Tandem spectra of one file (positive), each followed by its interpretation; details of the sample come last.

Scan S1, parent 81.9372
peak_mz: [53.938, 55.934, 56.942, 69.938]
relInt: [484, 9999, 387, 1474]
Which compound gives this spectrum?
Likely inorganic or metal-containing ion. Elutes at 0.2 min.

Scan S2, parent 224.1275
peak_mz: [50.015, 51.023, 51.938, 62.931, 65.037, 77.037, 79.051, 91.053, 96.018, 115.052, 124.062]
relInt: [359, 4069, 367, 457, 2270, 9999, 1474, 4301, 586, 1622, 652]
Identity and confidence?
The ion is C12H18NO3+. This scan alone may not settle the call. Elutes at 0.2 min.
Peak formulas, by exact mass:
  51.023 = C4H3+
  65.037 = C5H5+
  77.037 = C6H5+
  91.053 = C7H7+
  115.052 = C9H7+

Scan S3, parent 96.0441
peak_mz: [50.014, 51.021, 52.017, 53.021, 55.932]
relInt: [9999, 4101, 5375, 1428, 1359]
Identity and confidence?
C5H6NO+; most likely C5H5NO as [M+H]+. No structure assigned. Elutes at 0.3 min.
Peak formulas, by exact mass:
  52.017 = C3H2N+
Possible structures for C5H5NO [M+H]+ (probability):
  0.35 2-Pyridone, O=c1cccc[nH]1
  0.06 pyran-4-imine, N=c1ccocc1
  0.05 4-Pyridinol, O=c1cc[nH]cc1
  0.03 3-hydroxypyridine, Oc1cccnc1
  0.51 other

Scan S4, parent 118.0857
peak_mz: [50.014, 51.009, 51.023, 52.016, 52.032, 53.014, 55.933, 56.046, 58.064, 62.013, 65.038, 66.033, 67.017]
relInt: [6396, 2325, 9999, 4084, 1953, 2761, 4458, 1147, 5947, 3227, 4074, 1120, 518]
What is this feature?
Tentative composition C5H12NO2+. Elutes at 0.5 min.
Peak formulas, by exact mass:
  51.023 = C4H3+
  58.064 = C3H8N+
  65.038 = C5H5+
  66.033 = C4H4N+

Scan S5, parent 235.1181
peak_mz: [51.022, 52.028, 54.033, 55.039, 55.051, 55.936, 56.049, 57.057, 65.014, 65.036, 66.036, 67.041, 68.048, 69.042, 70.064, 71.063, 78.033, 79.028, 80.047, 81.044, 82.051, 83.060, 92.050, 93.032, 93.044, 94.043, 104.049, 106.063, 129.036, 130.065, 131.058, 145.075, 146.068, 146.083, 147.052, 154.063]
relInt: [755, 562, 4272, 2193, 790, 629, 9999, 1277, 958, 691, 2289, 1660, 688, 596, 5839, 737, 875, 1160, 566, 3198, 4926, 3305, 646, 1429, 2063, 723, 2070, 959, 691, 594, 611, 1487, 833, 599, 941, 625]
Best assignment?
[M+H]+ of C11H14N4O2; a weak lead is Cyclo(his-pro), O=C1C(Cc2cnc[nH]2)N=C(O)C2CCCN12 or something close to it. Elutes at 0.5 min.
Peak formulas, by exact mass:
  51.022 = C4H3+
  54.033 = C3H4N+
  56.049 = C3H6N+
  65.014 = C3HN2+
  68.048 = C4H6N+
  70.064 = C4H8N+
  78.033 = C5H4N+
  79.028 = C4H3N2+
  81.044 = C4H5N2+
  83.060 = C4H7N2+
  92.050 = C6H6N+
  93.032 = C6H5O+
  93.044 = C5H5N2+
  104.049 = C7H6N+
  130.065 = C9H8N+
  145.075 = C9H9N2+
Possible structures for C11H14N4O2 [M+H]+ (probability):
  0.34 Cyclo(his-pro), O=C1C(Cc2cnc[nH]2)N=C(O)C2CCCN12
  0.66 other

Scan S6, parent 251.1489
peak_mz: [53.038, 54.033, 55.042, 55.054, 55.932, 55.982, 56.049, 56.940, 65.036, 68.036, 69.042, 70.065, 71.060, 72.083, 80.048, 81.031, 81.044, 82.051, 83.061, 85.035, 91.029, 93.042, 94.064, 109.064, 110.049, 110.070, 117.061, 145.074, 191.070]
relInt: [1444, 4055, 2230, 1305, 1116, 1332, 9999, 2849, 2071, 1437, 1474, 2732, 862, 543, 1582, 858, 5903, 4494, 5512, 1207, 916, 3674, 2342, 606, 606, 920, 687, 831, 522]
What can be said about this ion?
Small ions: 83.061 C4H7N2+, 71.060 C3H7N2+, 70.065 C4H8N+, 56.049 C3H6N+, 55.054 C4H7+, 54.033 C3H4N+. Tentative formulas, best first: C12H19N4O2+, score 0.09. Elutes at 0.5 min.

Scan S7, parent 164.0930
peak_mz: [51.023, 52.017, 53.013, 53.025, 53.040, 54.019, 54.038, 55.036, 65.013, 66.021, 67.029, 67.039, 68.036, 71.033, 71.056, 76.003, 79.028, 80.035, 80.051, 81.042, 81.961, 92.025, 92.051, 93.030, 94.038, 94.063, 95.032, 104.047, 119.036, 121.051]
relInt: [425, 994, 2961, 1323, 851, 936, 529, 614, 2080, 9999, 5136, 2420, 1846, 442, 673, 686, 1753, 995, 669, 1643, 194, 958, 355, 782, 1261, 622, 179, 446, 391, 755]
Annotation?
Likely 6-dimethylaminopurine, CN(C)c1ncnc2nc[nH]c12 (C7H9N5, [M+H]+). Elutes at 0.5 min.
Peak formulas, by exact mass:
  51.023 = C4H3+
  52.017 = C3H2N+
  53.013 = C2HN2+
  53.040 = C4H5+
  65.013 = C3HN2+
  67.029 = C3H3N2+
  79.028 = C4H3N2+
  92.025 = C4H2N3+
  121.051 = C5H5N4+
Possible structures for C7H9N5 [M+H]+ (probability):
  0.85 6-dimethylaminopurine, CN(C)c1ncnc2nc[nH]c12
  0.15 other

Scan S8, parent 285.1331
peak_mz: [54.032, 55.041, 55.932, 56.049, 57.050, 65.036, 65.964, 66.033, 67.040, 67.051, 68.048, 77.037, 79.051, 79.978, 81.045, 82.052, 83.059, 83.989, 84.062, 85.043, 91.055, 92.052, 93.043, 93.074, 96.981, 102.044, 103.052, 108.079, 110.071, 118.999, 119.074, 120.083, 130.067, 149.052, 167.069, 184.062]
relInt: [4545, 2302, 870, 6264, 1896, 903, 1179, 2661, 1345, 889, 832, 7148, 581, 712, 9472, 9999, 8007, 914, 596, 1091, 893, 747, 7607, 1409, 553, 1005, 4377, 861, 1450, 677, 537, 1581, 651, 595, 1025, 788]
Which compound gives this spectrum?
Small ions: 91.055 C7H7+, 81.045 C4H5N2+, 56.049 C3H6N+, 54.032 C3H4N+. Tentative formulas, best first: C15H17N4O2+, score 0.47. Elutes at 0.7 min.

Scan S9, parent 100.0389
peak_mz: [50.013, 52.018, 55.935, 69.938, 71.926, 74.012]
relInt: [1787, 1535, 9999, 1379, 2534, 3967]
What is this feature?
The ion is C4H6NO2+. This scan alone may not settle the call. Some main peaks are unassigned, so the spectrum may be mixed. Elutes at 0.7 min.

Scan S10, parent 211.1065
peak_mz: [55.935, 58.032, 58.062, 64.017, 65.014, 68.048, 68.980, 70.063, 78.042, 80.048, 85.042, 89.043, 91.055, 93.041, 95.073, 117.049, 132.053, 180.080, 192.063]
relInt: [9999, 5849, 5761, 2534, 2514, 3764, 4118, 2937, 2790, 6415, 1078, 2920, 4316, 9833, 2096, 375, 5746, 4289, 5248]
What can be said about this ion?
Tentative composition C10H15N2O3+. This scan alone may not settle the call. Elutes at 0.7 min.

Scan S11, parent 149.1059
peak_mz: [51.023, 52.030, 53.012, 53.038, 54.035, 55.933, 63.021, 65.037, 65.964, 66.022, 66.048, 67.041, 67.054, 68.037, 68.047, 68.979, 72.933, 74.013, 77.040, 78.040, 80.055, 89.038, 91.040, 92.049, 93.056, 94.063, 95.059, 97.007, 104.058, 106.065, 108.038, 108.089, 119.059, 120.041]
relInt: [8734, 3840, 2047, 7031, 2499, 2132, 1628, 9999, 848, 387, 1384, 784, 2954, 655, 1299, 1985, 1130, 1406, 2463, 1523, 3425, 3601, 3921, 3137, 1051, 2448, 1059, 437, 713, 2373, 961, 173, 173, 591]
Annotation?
Tentative composition C9H13N2+. Elutes at 0.7 min.
Peak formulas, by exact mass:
  51.023 = C4H3+
  53.012 = C2HN2+
  53.038 = C4H5+
  54.035 = C3H4N+
  65.037 = C5H5+
  67.054 = C5H7+
  77.040 = C6H5+
  89.038 = C7H5+
  92.049 = C6H6N+
  95.059 = C5H7N2+
  106.065 = C7H8N+
Possible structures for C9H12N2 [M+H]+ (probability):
  0.07 N-(propan-2-ylideneamino)aniline, CC(C)=NNc1ccccc1
  0.05 pentacyclo[4.3.0.02,5.03,8.04,7]nonane-2,4-diamine, NC12C3CC4C5C3C1C5(N)C42
  0.04 4-methyl-1,6,7,8-tetrahydrocyclopenta[d]diazepine, CC1=CC2=C(CCC2)CN=N1
  0.84 other

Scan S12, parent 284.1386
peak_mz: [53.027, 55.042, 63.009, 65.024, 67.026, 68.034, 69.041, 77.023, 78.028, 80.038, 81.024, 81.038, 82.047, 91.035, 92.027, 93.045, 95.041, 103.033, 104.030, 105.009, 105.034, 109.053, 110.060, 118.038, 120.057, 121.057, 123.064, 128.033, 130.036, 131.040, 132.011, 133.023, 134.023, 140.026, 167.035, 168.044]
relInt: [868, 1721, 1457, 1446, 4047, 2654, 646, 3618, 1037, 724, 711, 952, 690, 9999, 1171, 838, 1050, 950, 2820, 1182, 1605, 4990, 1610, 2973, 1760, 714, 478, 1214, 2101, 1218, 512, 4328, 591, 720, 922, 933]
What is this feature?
The ion is C16H18N3O2+. This scan alone may not settle the call. Some main peaks are unassigned, so the spectrum may be mixed. Elutes at 0.8 min.

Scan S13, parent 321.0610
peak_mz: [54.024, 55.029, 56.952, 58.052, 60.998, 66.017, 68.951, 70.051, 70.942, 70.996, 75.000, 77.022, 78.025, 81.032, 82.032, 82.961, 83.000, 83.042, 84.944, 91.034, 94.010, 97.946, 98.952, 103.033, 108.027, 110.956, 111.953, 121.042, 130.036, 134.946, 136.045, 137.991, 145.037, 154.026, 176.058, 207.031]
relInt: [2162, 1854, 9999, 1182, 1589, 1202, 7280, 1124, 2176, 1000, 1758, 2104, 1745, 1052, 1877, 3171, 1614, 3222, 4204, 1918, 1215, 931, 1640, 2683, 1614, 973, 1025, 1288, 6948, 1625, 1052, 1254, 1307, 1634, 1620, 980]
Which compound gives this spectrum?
Small ions: 77.022 C2H5O3+, 55.029 C2H3N2+. Elutes at 0.8 min.

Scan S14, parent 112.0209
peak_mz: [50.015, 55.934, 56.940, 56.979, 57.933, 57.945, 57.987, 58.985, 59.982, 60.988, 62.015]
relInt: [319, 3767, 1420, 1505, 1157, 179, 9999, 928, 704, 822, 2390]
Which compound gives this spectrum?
Likely inorganic or metal-containing ion. Elutes at 0.8 min.

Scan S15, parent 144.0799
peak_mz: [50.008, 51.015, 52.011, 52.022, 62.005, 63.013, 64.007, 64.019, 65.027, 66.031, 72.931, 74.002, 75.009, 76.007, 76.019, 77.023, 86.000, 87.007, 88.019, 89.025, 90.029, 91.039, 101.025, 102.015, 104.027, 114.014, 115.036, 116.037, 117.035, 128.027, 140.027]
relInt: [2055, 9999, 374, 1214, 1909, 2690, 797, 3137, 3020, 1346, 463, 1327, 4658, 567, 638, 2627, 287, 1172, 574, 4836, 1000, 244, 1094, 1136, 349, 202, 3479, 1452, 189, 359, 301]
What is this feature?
The ion is C10H10N+. This scan alone may not settle the call. Some main peaks are unassigned, so the spectrum may be mixed. Elutes at 0.8 min.

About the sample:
Sample origin: Antarctic bacteria
MS platform: Agilent QTOF
Study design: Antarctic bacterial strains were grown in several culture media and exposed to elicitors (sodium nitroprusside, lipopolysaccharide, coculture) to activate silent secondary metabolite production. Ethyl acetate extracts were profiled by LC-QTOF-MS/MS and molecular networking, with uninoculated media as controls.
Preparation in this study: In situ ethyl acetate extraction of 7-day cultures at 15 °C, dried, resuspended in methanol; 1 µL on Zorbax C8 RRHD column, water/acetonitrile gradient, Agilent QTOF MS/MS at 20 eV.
Medium: M2
Treatment: sodium nitroprusside (SNP)
Project: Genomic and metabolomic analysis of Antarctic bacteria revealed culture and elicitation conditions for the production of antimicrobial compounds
